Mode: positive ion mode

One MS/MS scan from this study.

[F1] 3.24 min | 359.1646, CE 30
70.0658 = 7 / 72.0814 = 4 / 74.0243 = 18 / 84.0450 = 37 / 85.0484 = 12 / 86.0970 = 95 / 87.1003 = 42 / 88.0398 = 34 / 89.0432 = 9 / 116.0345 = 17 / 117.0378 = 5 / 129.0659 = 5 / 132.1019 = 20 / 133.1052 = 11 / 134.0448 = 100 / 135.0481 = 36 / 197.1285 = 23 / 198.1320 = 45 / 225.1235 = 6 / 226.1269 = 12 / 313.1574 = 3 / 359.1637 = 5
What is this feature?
Likely formula C15H23N3O7 ([M+H]+, ion C15H24N3O7+). The selected precursor is its M+1 isotope peak. Confidence 0.85.
